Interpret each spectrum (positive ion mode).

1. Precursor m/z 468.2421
x: 468.2491 relInt: 21
x: 353.1826 relInt: 16 assignment: C16H25N4O5+
x: 335.1711 relInt: 20 assignment: C16H23N4O4+
x: 256.1286 relInt: 5
x: 238.1178 relInt: 4
x: 217.1206 relInt: 4
x: 199.1079 relInt: 16 assignment: C9H15N2O3+
x: 181.0964 relInt: 5
x: 171.1129 relInt: 19 assignment: C8H15N2O2+
x: 155.0819 relInt: 40 assignment: C7H11N2O2+
x: 152.0565 relInt: 13 assignment: C5H6N5O+
x: 129.1021 relInt: 5 assignment: C6H13N2O+
x: 127.0867 relInt: 17 assignment: C6H11N2O+
x: 116.0708 relInt: 19 assignment: C5H10NO2+
x: 86.0966 relInt: 7 assignment: C5H12N+
x: 84.0808 relInt: 4
x: 74.0603 relInt: 4 assignment: C3H8NO+
x: 70.0655 relInt: 100 assignment: C4H8N+
What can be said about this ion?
Best ion formula, uncertain: C19H35N5NaO7+. Another ion of the same compound would help confirm this. It comes off at 0.7 min.

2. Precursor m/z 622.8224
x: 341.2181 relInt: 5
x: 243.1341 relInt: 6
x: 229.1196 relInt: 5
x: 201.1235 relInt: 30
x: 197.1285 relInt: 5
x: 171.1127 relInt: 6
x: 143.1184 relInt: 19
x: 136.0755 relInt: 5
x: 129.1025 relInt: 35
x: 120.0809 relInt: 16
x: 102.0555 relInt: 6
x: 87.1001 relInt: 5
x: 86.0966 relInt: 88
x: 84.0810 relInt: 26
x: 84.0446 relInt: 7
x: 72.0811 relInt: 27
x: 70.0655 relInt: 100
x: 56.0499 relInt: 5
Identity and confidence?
By mass alone: 171.1127 C8H15N2O2+, 143.1184 C7H15N2O+, 136.0755 C8H10NO+, 129.1025 C6H13N2O+, 120.0809 C8H10N+, 102.0555 C4H8NO2+, 86.0966 C5H12N+, 84.0810 C5H10N+, 84.0446 C4H6NO+, 72.0811 C4H10N+, 70.0655 C4H8N+. Commonly read as 120.0809 (phenylalanine immonium), 86.0966 (leucine or isoleucine immonium), 84.0810 (lysine or pipecolate immonium), though other structures fit. It comes off at 3.4 min.

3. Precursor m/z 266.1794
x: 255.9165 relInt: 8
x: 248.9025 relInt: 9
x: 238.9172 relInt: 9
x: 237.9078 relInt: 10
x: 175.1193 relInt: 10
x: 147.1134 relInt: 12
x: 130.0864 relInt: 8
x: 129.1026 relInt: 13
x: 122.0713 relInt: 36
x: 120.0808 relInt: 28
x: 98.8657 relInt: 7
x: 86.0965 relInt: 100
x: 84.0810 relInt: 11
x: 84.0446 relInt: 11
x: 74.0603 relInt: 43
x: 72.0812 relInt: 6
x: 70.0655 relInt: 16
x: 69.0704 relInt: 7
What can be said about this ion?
By mass alone: 86.0965 C5H12N+, 74.0603 C3H8NO+, 72.0812 C4H10N+. Commonly read as 86.0965 (leucine or isoleucine immonium), though other structures fit. It comes off at 1.5 min.

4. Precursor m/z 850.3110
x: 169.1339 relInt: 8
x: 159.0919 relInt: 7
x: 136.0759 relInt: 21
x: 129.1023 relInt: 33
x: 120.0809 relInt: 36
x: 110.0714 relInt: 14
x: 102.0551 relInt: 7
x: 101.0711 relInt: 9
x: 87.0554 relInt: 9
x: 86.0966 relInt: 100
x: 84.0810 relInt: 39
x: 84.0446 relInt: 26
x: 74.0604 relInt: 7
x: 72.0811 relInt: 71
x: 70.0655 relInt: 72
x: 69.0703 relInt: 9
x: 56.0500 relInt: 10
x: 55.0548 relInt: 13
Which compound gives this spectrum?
By mass alone: 169.1339 C9H17N2O+, 159.0919 C10H11N2+, 136.0759 C8H10NO+, 129.1023 C6H13N2O+, 120.0809 C8H10N+, 110.0714 C5H8N3+, 102.0551 C4H8NO2+, 101.0711 C4H9N2O+, 87.0554 C3H7N2O+, 86.0966 C5H12N+, 84.0810 C5H10N+, 84.0446 C4H6NO+, 74.0604 C3H8NO+, 72.0811 C4H10N+, 70.0655 C4H8N+, 69.0703 C5H9+, 56.0500 C3H6N+, 55.0548 C4H7+. Commonly read as 136.0759 (tyrosine immonium), 120.0809 (phenylalanine immonium), 86.0966 (leucine or isoleucine immonium), though other structures fit. It comes off at 4.6 min.

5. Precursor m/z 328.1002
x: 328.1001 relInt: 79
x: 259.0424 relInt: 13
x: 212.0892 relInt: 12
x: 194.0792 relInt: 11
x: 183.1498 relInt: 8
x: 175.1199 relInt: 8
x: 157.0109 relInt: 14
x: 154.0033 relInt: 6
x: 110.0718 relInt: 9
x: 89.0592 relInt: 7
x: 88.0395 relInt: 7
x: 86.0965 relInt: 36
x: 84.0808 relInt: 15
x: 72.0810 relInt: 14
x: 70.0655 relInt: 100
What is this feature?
Ranked ion formulas (unconfirmed): C12H19NNaO8+ (score 0.52, explains 85%); C18H18NO3S+ (score 0.48, explains 68%). Top candidate: [M+Na]+ of C12H19NO8. Under C12H19NNaO8+: main product ions: 259.0424 C8H12NaO8+, 212.0892 C8H15NNaO4+, 194.0792 C8H13NNaO3+, 157.0109 C4H6NaO5+, 89.0592 C4H9O2+, 88.0395 C3H6NO2+, 86.0965 C5H12N+, 84.0808 C5H10N+, 72.0810 C4H10N+, 70.0655 C4H8N+. It comes off at 1.0 min.

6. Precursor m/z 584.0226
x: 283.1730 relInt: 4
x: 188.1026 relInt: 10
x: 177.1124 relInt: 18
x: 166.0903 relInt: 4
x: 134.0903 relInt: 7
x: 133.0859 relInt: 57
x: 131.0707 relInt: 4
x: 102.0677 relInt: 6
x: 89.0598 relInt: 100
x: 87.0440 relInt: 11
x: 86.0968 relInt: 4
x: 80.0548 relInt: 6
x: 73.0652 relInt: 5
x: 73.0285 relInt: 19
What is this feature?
By mass alone: 133.0859 C6H13O3+, 89.0598 C4H9O2+, 87.0440 C4H7O2+, 73.0285 C3H5O2+. Commonly read as 133.0859 (polyethylene glycol unit), 89.0598 (polyethylene glycol unit), though other structures fit. It comes off at 4.1 min.

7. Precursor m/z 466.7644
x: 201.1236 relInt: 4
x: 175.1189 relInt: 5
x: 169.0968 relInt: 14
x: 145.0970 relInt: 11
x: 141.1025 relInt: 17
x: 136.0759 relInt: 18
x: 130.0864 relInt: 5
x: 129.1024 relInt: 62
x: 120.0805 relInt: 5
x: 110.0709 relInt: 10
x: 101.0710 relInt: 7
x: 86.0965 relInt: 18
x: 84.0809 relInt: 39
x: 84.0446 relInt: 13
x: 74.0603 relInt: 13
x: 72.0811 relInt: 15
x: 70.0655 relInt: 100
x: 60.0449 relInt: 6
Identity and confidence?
By mass alone: 145.0970 C6H13N2O2+, 141.1025 C7H13N2O+, 136.0759 C8H10NO+, 129.1024 C6H13N2O+, 120.0805 C8H10N+, 110.0709 C5H8N3+, 101.0710 C4H9N2O+, 86.0965 C5H12N+, 84.0809 C5H10N+, 84.0446 C4H6NO+, 74.0603 C3H8NO+, 72.0811 C4H10N+, 70.0655 C4H8N+, 60.0449 C2H6NO+. Commonly read as 136.0759 (tyrosine immonium), 86.0965 (leucine or isoleucine immonium), 84.0809 (lysine or pipecolate immonium), though other structures fit. It comes off at 2.0 min.

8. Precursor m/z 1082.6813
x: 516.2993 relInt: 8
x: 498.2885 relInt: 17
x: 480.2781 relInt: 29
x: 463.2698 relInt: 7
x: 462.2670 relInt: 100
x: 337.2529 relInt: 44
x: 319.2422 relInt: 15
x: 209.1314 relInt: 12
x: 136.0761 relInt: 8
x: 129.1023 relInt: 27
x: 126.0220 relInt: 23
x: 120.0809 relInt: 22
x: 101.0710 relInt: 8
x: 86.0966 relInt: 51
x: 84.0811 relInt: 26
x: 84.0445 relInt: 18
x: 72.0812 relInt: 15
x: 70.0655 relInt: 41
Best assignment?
By mass alone: 136.0761 C8H10NO+, 129.1023 C6H13N2O+, 120.0809 C8H10N+, 101.0710 C4H9N2O+, 86.0966 C5H12N+, 84.0811 C5H10N+, 84.0445 C4H6NO+, 72.0812 C4H10N+, 70.0655 C4H8N+. Commonly read as 120.0809 (phenylalanine immonium), 86.0966 (leucine or isoleucine immonium), 84.0811 (lysine or pipecolate immonium), though other structures fit. It comes off at 4.2 min.

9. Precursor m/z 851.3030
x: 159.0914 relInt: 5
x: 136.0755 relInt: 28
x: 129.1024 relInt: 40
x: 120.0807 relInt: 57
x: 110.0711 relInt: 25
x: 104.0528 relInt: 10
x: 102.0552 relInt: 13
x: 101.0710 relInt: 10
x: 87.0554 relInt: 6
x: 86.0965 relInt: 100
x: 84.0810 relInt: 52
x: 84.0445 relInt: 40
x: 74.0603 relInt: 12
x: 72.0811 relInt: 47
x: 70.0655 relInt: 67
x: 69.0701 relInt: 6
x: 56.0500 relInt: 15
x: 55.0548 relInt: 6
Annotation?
By mass alone: 136.0755 C8H10NO+, 129.1024 C6H13N2O+, 120.0807 C8H10N+, 110.0711 C5H8N3+, 102.0552 C4H8NO2+, 101.0710 C4H9N2O+, 87.0554 C3H7N2O+, 86.0965 C5H12N+, 84.0810 C5H10N+, 84.0445 C4H6NO+, 74.0603 C3H8NO+, 72.0811 C4H10N+, 70.0655 C4H8N+, 69.0701 C5H9+, 56.0500 C3H6N+, 55.0548 C4H7+. Commonly read as 136.0755 (tyrosine immonium), 120.0807 (phenylalanine immonium), 110.0711 (histidine immonium), though other structures fit. It comes off at 5.1 min.

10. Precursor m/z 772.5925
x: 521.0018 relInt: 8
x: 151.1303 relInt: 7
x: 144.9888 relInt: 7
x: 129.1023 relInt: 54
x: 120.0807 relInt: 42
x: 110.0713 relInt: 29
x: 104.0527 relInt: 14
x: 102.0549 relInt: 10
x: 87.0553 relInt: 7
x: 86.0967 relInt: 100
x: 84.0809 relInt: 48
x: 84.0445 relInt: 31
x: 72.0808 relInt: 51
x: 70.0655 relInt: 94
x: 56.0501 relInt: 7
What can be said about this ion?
By mass alone: 129.1023 C6H13N2O+, 120.0807 C8H10N+, 110.0713 C5H8N3+, 102.0549 C4H8NO2+, 87.0553 C3H7N2O+, 86.0967 C5H12N+, 84.0809 C5H10N+, 84.0445 C4H6NO+, 72.0808 C4H10N+, 70.0655 C4H8N+, 56.0501 C3H6N+. Commonly read as 120.0807 (phenylalanine immonium), 110.0713 (histidine immonium), 86.0967 (leucine or isoleucine immonium), though other structures fit. It comes off at 3.7 min.

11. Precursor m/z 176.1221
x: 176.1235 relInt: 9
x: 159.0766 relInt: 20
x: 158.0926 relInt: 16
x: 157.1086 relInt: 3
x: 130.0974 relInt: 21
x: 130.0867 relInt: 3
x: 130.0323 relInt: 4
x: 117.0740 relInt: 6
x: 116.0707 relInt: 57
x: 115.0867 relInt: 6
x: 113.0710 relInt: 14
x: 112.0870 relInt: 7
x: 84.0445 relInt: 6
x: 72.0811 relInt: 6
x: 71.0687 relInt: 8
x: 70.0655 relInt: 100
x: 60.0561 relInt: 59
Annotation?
[M+H]+ of C6H14N4O2, probably Arginine, NC(N)=NCCCC(N)C(=O)O. Class: Carboxylic acids and derivatives. The selected precursor is its M+1 isotope peak. It comes off at 0.3 min.

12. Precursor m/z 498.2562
x: 395.8633 relInt: 5
x: 293.1118 relInt: 6
x: 187.0725 relInt: 9 assignment: C7H11N2O4+
x: 169.0974 relInt: 27 assignment: C8H13N2O2+
x: 159.0761 relInt: 18 assignment: C6H11N2O3+
x: 152.0570 relInt: 16 assignment: C5H6N5O+
x: 141.1023 relInt: 55 assignment: C7H13N2O+
x: 130.0876 relInt: 5
x: 129.1023 relInt: 9 assignment: C6H13N2O+
x: 126.0548 relInt: 5 assignment: C6H8NO2+
x: 115.0870 relInt: 7 assignment: C5H11N2O+
x: 102.0550 relInt: 10 assignment: C4H8NO2+
x: 98.0602 relInt: 8 assignment: C5H8NO+
x: 86.0965 relInt: 19 assignment: C5H12N+
x: 84.0809 relInt: 16 assignment: C5H10N+
x: 84.0449 relInt: 7 assignment: C4H6NO+
x: 72.0811 relInt: 25 assignment: C4H10N+
x: 70.0655 relInt: 100 assignment: C4H8N+
What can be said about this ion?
Best ion formula, uncertain: C22H36N5O8+. It comes off at 0.7 min.

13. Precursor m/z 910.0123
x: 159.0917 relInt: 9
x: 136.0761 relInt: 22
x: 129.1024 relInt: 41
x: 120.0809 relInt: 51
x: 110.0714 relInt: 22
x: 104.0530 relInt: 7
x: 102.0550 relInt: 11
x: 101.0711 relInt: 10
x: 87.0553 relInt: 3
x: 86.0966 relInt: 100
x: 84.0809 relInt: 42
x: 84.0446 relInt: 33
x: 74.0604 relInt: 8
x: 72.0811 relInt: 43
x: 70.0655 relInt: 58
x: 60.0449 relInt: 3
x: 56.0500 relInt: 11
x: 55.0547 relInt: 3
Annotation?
By mass alone: 159.0917 C10H11N2+, 136.0761 C8H10NO+, 129.1024 C6H13N2O+, 120.0809 C8H10N+, 110.0714 C5H8N3+, 102.0550 C4H8NO2+, 101.0711 C4H9N2O+, 86.0966 C5H12N+, 84.0809 C5H10N+, 84.0446 C4H6NO+, 74.0604 C3H8NO+, 72.0811 C4H10N+, 70.0655 C4H8N+, 56.0500 C3H6N+. Commonly read as 136.0761 (tyrosine immonium), 120.0809 (phenylalanine immonium), 110.0714 (histidine immonium), though other structures fit. It comes off at 5.1 min.

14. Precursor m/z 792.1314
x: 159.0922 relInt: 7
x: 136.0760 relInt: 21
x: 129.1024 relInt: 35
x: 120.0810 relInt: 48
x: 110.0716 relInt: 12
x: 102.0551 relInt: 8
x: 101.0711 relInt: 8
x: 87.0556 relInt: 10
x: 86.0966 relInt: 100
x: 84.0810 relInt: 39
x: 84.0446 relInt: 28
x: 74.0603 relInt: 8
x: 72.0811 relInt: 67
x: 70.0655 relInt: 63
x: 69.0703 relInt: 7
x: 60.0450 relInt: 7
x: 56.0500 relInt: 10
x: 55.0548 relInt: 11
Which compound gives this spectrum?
By mass alone: 159.0922 C10H11N2+, 136.0760 C8H10NO+, 129.1024 C6H13N2O+, 120.0810 C8H10N+, 110.0716 C5H8N3+, 102.0551 C4H8NO2+, 101.0711 C4H9N2O+, 87.0556 C3H7N2O+, 86.0966 C5H12N+, 84.0810 C5H10N+, 84.0446 C4H6NO+, 74.0603 C3H8NO+, 72.0811 C4H10N+, 70.0655 C4H8N+, 69.0703 C5H9+, 60.0450 C2H6NO+, 56.0500 C3H6N+, 55.0548 C4H7+. Commonly read as 136.0760 (tyrosine immonium), 120.0810 (phenylalanine immonium), 86.0966 (leucine or isoleucine immonium), though other structures fit. It comes off at 4.6 min.

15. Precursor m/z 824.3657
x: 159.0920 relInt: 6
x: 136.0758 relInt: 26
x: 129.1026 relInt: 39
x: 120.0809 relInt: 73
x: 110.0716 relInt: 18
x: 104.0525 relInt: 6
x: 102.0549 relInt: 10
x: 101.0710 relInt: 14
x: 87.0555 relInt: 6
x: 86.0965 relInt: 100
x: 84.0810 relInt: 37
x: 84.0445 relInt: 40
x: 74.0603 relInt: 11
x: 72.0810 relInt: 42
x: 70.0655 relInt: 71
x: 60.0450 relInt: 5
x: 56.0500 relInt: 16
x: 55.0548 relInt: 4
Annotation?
By mass alone: 159.0920 C10H11N2+, 136.0758 C8H10NO+, 129.1026 C6H13N2O+, 120.0809 C8H10N+, 110.0716 C5H8N3+, 102.0549 C4H8NO2+, 101.0710 C4H9N2O+, 87.0555 C3H7N2O+, 86.0965 C5H12N+, 84.0810 C5H10N+, 84.0445 C4H6NO+, 74.0603 C3H8NO+, 72.0810 C4H10N+, 70.0655 C4H8N+, 56.0500 C3H6N+. Commonly read as 136.0758 (tyrosine immonium), 120.0809 (phenylalanine immonium), 110.0716 (histidine immonium), though other structures fit. It comes off at 5.1 min.

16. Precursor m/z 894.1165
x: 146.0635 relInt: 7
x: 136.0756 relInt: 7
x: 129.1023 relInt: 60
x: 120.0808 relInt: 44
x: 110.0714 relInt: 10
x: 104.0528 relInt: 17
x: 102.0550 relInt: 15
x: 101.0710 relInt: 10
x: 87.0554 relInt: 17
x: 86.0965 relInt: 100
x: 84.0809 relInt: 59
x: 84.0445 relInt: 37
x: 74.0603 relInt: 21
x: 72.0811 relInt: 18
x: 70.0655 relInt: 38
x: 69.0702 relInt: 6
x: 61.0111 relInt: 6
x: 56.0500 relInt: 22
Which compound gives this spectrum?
By mass alone: 136.0756 C8H10NO+, 129.1023 C6H13N2O+, 120.0808 C8H10N+, 110.0714 C5H8N3+, 102.0550 C4H8NO2+, 101.0710 C4H9N2O+, 87.0554 C3H7N2O+, 86.0965 C5H12N+, 84.0809 C5H10N+, 84.0445 C4H6NO+, 74.0603 C3H8NO+, 72.0811 C4H10N+, 70.0655 C4H8N+, 69.0702 C5H9+, 56.0500 C3H6N+. Commonly read as 120.0808 (phenylalanine immonium), 86.0965 (leucine or isoleucine immonium), 84.0809 (lysine or pipecolate immonium), though other structures fit. It comes off at 4.1 min.

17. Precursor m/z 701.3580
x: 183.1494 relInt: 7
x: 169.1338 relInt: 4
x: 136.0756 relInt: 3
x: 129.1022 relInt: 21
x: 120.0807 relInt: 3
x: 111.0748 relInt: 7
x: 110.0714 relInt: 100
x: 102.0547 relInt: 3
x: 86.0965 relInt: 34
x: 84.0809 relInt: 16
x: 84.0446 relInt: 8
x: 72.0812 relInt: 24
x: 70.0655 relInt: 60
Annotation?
By mass alone: 129.1022 C6H13N2O+, 110.0714 C5H8N3+, 86.0965 C5H12N+, 84.0809 C5H10N+, 84.0446 C4H6NO+, 72.0812 C4H10N+, 70.0655 C4H8N+. Commonly read as 110.0714 (histidine immonium), 86.0965 (leucine or isoleucine immonium), 84.0809 (lysine or pipecolate immonium), though other structures fit. Ranked ion formulas (unconfirmed): C36H53N4O8S+ (score 0.11, explains 91%). It comes off at 3.0 min.

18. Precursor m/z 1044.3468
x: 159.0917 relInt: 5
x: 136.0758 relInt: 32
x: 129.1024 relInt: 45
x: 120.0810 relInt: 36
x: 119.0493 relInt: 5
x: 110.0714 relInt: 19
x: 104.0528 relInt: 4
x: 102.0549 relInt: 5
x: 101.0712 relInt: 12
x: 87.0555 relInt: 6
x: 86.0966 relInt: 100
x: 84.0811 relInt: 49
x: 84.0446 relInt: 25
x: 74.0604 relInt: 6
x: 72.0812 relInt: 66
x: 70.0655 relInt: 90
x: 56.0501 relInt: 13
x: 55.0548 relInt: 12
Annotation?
By mass alone: 159.0917 C10H11N2+, 136.0758 C8H10NO+, 129.1024 C6H13N2O+, 120.0810 C8H10N+, 110.0714 C5H8N3+, 101.0712 C4H9N2O+, 87.0555 C3H7N2O+, 86.0966 C5H12N+, 84.0811 C5H10N+, 84.0446 C4H6NO+, 74.0604 C3H8NO+, 72.0812 C4H10N+, 70.0655 C4H8N+, 56.0501 C3H6N+, 55.0548 C4H7+. Commonly read as 136.0758 (tyrosine immonium), 120.0810 (phenylalanine immonium), 110.0714 (histidine immonium), though other structures fit. It comes off at 4.6 min.

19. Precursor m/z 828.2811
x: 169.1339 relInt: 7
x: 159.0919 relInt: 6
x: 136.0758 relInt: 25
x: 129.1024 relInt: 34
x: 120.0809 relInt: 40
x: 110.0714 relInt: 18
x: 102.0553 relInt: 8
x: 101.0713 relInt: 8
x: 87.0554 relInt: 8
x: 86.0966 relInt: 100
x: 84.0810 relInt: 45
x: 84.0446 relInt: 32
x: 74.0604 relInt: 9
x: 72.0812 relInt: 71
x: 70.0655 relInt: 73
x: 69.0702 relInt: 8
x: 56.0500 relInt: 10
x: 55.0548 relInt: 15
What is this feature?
By mass alone: 169.1339 C9H17N2O+, 159.0919 C10H11N2+, 136.0758 C8H10NO+, 129.1024 C6H13N2O+, 120.0809 C8H10N+, 110.0714 C5H8N3+, 102.0553 C4H8NO2+, 101.0713 C4H9N2O+, 87.0554 C3H7N2O+, 86.0966 C5H12N+, 84.0810 C5H10N+, 84.0446 C4H6NO+, 74.0604 C3H8NO+, 72.0812 C4H10N+, 70.0655 C4H8N+, 69.0702 C5H9+, 56.0500 C3H6N+, 55.0548 C4H7+. Commonly read as 136.0758 (tyrosine immonium), 120.0809 (phenylalanine immonium), 110.0714 (histidine immonium), though other structures fit. It comes off at 4.6 min.
